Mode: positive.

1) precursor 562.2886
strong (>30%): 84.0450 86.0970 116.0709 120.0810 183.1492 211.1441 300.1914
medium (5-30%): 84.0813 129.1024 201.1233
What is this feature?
By mass alone: 116.0709 C5H10NO2+, 86.0970 C5H12N+, 84.0813 C5H10N+, 84.0450 C4H6NO+. It comes off at 277 s.

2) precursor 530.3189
strong (>30%): 86.0970 [C5H12N+] 116.0709 [C5H10NO2+]
medium (5-30%): 84.0450 [C4H6NO+] 84.0814 [C5H10N+] 120.0810 129.1024 157.1336 [C8H17N2O+] 215.1389 [C10H19N2O3+] 243.1338 [C11H19N2O4+] 314.1702
What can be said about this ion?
Tentative composition C24H44N5O8+. This scan alone may not settle the call. (p = 0.73). It comes off at 275 s.

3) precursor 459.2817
strong (>30%): 86.0970 [C5H12N+]
medium (5-30%): 84.0450 [C4H6NO+] 116.0709 [C5H10NO2+] 169.1335 [C9H17N2O+] 176.0917 [C7H14NO4+] 197.1284 [C10H17N2O2+] 211.1441 [C11H19N2O2+] 229.1546 [C11H21N2O3+] 239.1389 [C12H19N2O3+] 257.1495 [C12H21N2O4+]
What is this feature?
Tentative composition C21H39N4O7+. (p = 0.54). It comes off at 268 s.

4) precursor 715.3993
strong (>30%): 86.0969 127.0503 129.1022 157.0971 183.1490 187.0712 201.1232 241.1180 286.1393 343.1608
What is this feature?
By mass alone: 157.0971 C7H13N2O2+, 127.0503 C5H7N2O2+, 86.0969 C5H12N+. It comes off at 279 s.

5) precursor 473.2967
strong (>30%): 86.0969 [C5H12N+] 229.1545 [C11H21N2O3+]
medium (5-30%): 116.0708 [C5H10NO2+] 176.0917 [C7H14NO4+] 201.1234 [C9H17N2O3+] 211.1440 [C11H19N2O2+] 215.1390 [C10H19N2O3+] 217.1546 [C10H21N2O3+] 229.1190 [C10H17N2O4+] 257.1493 [C12H21N2O4+]
What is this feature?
Likely formula C22H40N4O7 ([M+H]+, ion C22H41N4O7+). This scan alone may not settle the call. (p = 0.92). It comes off at 291 s.

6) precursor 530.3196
strong (>30%): 86.0969 [C5H12N+] 116.0709 [C5H10NO2+] 215.1388 [C10H19N2O3+]
medium (5-30%): 84.0450 [C4H6NO+] 129.1023 157.1335 [C8H17N2O+] 185.1285 [C9H17N2O2+] 215.1037 [C9H15N2O4+] 243.1337 [C11H19N2O4+] 328.1866 [C15H26N3O5+]
What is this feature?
Tentative composition C24H44N5O8+. This scan alone may not settle the call. (p = 0.72). It comes off at 282 s.

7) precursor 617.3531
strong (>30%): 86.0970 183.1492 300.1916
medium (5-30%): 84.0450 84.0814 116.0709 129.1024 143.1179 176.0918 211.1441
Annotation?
By mass alone: 143.1179 C7H15N2O+, 116.0709 C5H10NO2+, 86.0970 C5H12N+, 84.0814 C5H10N+, 84.0450 C4H6NO+. It comes off at 277 s.

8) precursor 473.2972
strong (>30%): 86.0970 [C5H12N+] 176.0917 [C7H14NO4+] 229.1546 [C11H21N2O3+]
medium (5-30%): 116.0708 [C5H10NO2+] 157.1335 [C8H17N2O+] 185.1285 [C9H17N2O2+] 211.1440 [C11H19N2O2+] 217.1544 [C10H21N2O3+] 239.1389 [C12H19N2O3+] 257.1493 [C12H21N2O4+]
What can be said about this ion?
Likely formula C22H40N4O7 ([M+H]+, ion C22H41N4O7+). This scan alone may not settle the call. (p = 0.91). It comes off at 298 s.

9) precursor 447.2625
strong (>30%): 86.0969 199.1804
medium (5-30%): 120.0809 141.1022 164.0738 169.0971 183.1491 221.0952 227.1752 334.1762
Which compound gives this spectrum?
By mass alone: 169.0971 C8H13N2O2+, 141.1022 C7H13N2O+, 86.0969 C5H12N+. It comes off at 273 s.

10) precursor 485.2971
strong (>30%): 86.0970 [C5H12N+] 116.0709 [C5H10NO2+] 146.1176 [C7H16NO2+] 195.1128 [C10H15N2O2+] 213.1233 [C10H17N2O3+] 223.1077 [C11H15N2O3+] 467.2867 [C23H39N4O6+ loss of H2O]
medium (5-30%): 241.1181 [C11H17N2O4+] 243.1704 [C12H23N2O3+] 322.1761 [C16H24N3O4+]
Which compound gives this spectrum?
Tentative composition C23H41N4O7+. (p = 0.65). It comes off at 313 s.

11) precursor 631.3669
strong (>30%): 86.0970 [C5H12N+] 116.0708 [C5H10NO2+] 141.0658 [C6H9N2O2+] 173.1284 [C8H17N2O2+] 201.1234 [C9H17N2O3+] 272.1603 [C12H22N3O4+]
medium (5-30%): 84.0450 [C4H6NO+] 201.0870 [C8H13N2O4+] 215.1027 [C9H15N2O4+] 415.2187 [C18H31N4O7+]
Identity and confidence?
Likely formula C28H50N6O10 ([M+H]+, ion C28H51N6O10+). This scan alone may not settle the call. (p = 0.71). It comes off at 297 s.

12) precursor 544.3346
strong (>30%): 86.0969 [C5H12N+] 116.0708 [C5H10NO2+] 143.1178 [C7H15N2O+] 171.1127 [C8H15N2O2+] 176.0916 [C7H14NO4+] 270.1810 [C13H24N3O3+]
medium (5-30%): 84.0449 [C4H6NO+] 144.0655 [C6H10NO3+] 229.1544 [C11H21N2O3+] 275.1598 [C12H23N2O5+]
Identity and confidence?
Likely formula C25H45N5O8 ([M+H]+, ion C25H46N5O8+). This scan alone may not settle the call. (p = 0.76). It comes off at 291 s.

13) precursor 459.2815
strong (>30%): 86.0969 [C5H12N+] 116.0708 [C5H10NO2+] 146.1175 [C7H16NO2+]
medium (5-30%): 84.0449 [C4H6NO+] 143.1178 [C7H15N2O+] 187.1076 [C8H15N2O3+] 197.0919 [C9H13N2O3+] 215.1029 [C9H15N2O4+] 215.1384 [C10H19N2O3+] 271.1649 [C13H23N2O4+]
Which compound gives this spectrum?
Tentative composition C21H39N4O7+. (p = 0.55). It comes off at 297 s.

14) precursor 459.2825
strong (>30%): 86.0969 [C5H12N+] 187.1439 [C9H19N2O2+] 215.1388 [C10H19N2O3+]
medium (5-30%): 116.0708 [C5H10NO2+] 143.1178 [C7H15N2O+] 146.1174 [C7H16NO2+] 176.0916 [C7H14NO4+] 197.1283 [C10H17N2O2+] 243.1336 [C11H19N2O4+] 245.1857 [C12H25N2O3+]
Which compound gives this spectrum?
Tentative composition C21H39N4O7+. (p = 0.55). It comes off at 292 s.

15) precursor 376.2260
strong (>30%): 86.0970 [C5H12N+] 120.0810 130.0864 [C6H12NO2+] 164.0739 [C6H14NO2S+] 185.1648 [C10H21N2O+] 277.1548
medium (5-30%): 104.0532 [C4H10NS+] 147.0474 [C6H11O2S+] 180.1019 [C10H14NO2+] 213.1597 [C11H21N2O2+]
Annotation?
Likely formula C17H33N3O4S ([M+H]+, ion C17H34N3O4S+). (p = 0.82). It comes off at 279 s.

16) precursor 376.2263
strong (>30%): 86.0969 [C5H12N+] 164.0739 [C6H14NO2S+] 185.1648 [C10H21N2O+]
medium (5-30%): 104.0532 [C4H10NS+] 120.0810 130.0863 [C6H12NO2+] 147.0474 [C6H11O2S+] 213.1597 [C11H21N2O2+] 217.1349 263.1395
Best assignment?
Likely formula C17H33N3O4S ([M+H]+, ion C17H34N3O4S+). (p = 0.84). It comes off at 272 s.

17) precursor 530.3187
strong (>30%): 86.0969 [C5H12N+] 116.0708 [C5H10NO2+]
medium (5-30%): 84.0449 [C4H6NO+] 143.1178 [C7H15N2O+] 146.1175 [C7H16NO2+] 173.1283 [C8H17N2O2+] 176.0916 [C7H14NO4+] 201.1232 [C9H17N2O3+] 284.1965 [C14H26N3O3+] 286.1396 [C12H20N3O5+]
Best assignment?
Tentative composition C24H44N5O8+. This scan alone may not settle the call. (p = 0.75). It comes off at 303 s.

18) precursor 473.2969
strong (>30%): 86.0969 [C5H12N+] 116.0708 [C5H10NO2+] 146.1174 [C7H16NO2+] 171.1490 [C9H19N2O+] 215.1388 [C10H19N2O3+] 229.1544 [C11H21N2O3+] 257.1493 [C12H21N2O4+] 275.1598 [C12H23N2O5+]
medium (5-30%): 199.1440 [C10H19N2O2+] 217.1545 [C10H21N2O3+]
Which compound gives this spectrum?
Likely formula C22H40N4O7 ([M+H]+, ion C22H41N4O7+). This scan alone may not settle the call. (p = 0.85). It comes off at 306 s.

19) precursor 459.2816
strong (>30%): 86.0969 [C5H12N+] 116.0708 [C5H10NO2+] 215.1389 [C10H19N2O3+] 243.1337 [C11H19N2O4+]
medium (5-30%): 84.0450 [C4H6NO+] 146.1175 [C7H16NO2+] 176.0917 [C7H14NO4+] 183.1128 [C9H15N2O2+] 187.1440 [C9H19N2O2+] 217.1545 [C10H21N2O3+]
What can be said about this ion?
Tentative composition C21H39N4O7+. (p = 0.55). It comes off at 282 s.

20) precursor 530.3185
strong (>30%): 86.0969 [C5H12N+] 116.0708 [C5H10NO2+]
medium (5-30%): 84.0449 [C4H6NO+] 84.0813 [C5H10N+] 129.1023 146.1175 [C7H16NO2+] 157.1334 [C8H17N2O+] 185.1285 [C9H17N2O2+] 185.1647 [C10H21N2O+] 215.1386 [C10H19N2O3+]
Annotation?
Tentative composition C24H44N5O8+. This scan alone may not settle the call. (p = 0.76). It comes off at 285 s.

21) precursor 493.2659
strong (>30%): 86.0970 [C5H12N+] 116.0708 [C5H10NO2+] 120.0809 176.0917 [C7H14NO4+] 180.1018 [C10H14NO2+] 187.1077 [C8H15N2O3+] 215.1027 [C9H15N2O4+]
medium (5-30%): 84.0450 [C4H6NO+] 143.1179 [C7H15N2O+] 197.0920 [C9H13N2O3+]
What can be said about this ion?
Tentative composition C24H37N4O7+. (p = 0.51). It comes off at 316 s.

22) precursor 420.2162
strong (>30%): 86.0969 [C5H12N+] 116.0708 [C5H10NO2+] 144.0655 [C6H10NO3+] 172.1154 [C9H18NS+] 176.0917 [C7H14NO4+] 217.1367 [C10H21N2OS+]
medium (5-30%): 84.0449 [C4H6NO+] 104.0532 [C4H10NS+] 229.1545 [C11H21N2O3+] 289.1751 [C13H25N2O5+]
Annotation?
Likely formula C18H33N3O6S ([M+H]+, ion C18H34N3O6S+). (p = 0.82). It comes off at 271 s.

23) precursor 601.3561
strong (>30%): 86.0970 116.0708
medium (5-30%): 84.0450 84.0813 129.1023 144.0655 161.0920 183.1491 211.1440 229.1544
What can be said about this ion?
Formula candidates: C27H49N6O9+ 0.10. By mass alone: 161.0920 C6H13N2O3+, 144.0655 C6H10NO3+, 116.0708 C5H10NO2+, 86.0970 C5H12N+, 84.0813 C5H10N+, 84.0450 C4H6NO+. It comes off at 270 s.

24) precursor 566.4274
strong (>30%): 114.0915 [C6H12NO+] 209.1647 [C12H21N2O+] 548.4166 [C30H54N5O4+ loss of H2O] 566.4271 [C30H56N5O5+ precursor]
medium (5-30%): 86.0969 [C5H12N+] 96.0812 [C6H10N+] 226.1911 [C12H24N3O+] 228.1591 [C12H22NO3+] 322.2486 [C18H32N3O2+] 435.3325 [C24H43N4O3+]
Which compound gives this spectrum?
Tentatively O=C1CCCCCNC(=O)CCCCCNC(=O)CCCCCNC(=O)CCCCCNC(=O)CCCCCN1 (C30H55N5O5, [M+H]+). (p = 0.57). It comes off at 289 s.
Possible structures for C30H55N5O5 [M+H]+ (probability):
- 0.57 O=C1CCCCCNC(=O)CCCCCNC(=O)CCCCCNC(=O)CCCCCNC(=O)CCCCCN1
- 0.43 none of these

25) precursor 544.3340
strong (>30%): 86.0970 [C5H12N+] 116.0709 [C5H10NO2+]
medium (5-30%): 84.0450 [C4H6NO+] 84.0814 [C5H10N+] 120.0809 129.1023 143.1179 [C7H15N2O+] 215.1387 [C10H19N2O3+] 314.1711 [C14H24N3O5+] 328.1866 [C15H26N3O5+]
Best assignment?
Likely formula C25H45N5O8 ([M+H]+, ion C25H46N5O8+). This scan alone may not settle the call. (p = 0.77). It comes off at 306 s.

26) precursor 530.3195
strong (>30%): 86.0970 [C5H12N+] 116.0709 [C5H10NO2+] 146.1176 [C7H16NO2+]
medium (5-30%): 84.0450 [C4H6NO+] 120.0810 157.1336 [C8H17N2O+] 173.1285 [C8H17N2O2+] 185.1285 [C9H17N2O2+] 201.1234 [C9H17N2O3+] 254.1133 [C11H16N3O4+]
Annotation?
Tentative composition C24H44N5O8+. The call may need more than this one scan. (p = 0.57). It comes off at 323 s.

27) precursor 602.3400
strong (>30%): 84.0450 [C4H6NO+] 86.0970 [C5H12N+] 116.0709 [C5H10NO2+] 215.1389 [C10H19N2O3+] 243.1339 [C11H19N2O4+]
medium (5-30%): 146.1176 [C7H16NO2+] 176.0918 [C7H14NO4+] 183.1129 [C9H15N2O2+] 229.1545 [C11H21N2O3+] 386.1926 [C17H28N3O7+]
Which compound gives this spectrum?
Tentative composition C27H48N5O10+. (p = 0.59). It comes off at 313 s.

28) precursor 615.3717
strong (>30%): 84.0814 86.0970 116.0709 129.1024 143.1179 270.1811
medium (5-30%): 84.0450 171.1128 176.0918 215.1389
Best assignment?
Formula candidates: C28H51N6O9+ 0.15. By mass alone: 171.1128 C8H15N2O2+, 143.1179 C7H15N2O+, 116.0709 C5H10NO2+, 86.0970 C5H12N+, 84.0814 C5H10N+, 84.0450 C4H6NO+. It comes off at 287 s.

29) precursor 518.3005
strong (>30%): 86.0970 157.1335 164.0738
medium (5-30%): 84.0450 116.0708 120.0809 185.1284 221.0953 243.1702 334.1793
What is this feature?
By mass alone: 157.1335 C8H17N2O+, 116.0708 C5H10NO2+, 86.0970 C5H12N+, 84.0450 C4H6NO+. It comes off at 299 s.

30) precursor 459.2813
strong (>30%): 86.0970 [C5H12N+] 176.0917 [C7H14NO4+] 215.1390 [C10H19N2O3+]
medium (5-30%): 84.0450 [C4H6NO+] 116.0708 [C5H10NO2+] 120.0809 143.1179 [C7H15N2O+] 144.0655 [C6H10NO3+] 187.1440 [C9H19N2O2+] 243.1338 [C11H19N2O4+]
Annotation?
Tentative composition C21H39N4O7+. (p = 0.55). It comes off at 288 s.

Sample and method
Organism listed for the study: Lingulodinium
Instrument: Q Exactive
This injection: method: positive mode; setting: coastal pier, red tide bloom; material: seawater dissolved organic matter (PPL extracted)
Project: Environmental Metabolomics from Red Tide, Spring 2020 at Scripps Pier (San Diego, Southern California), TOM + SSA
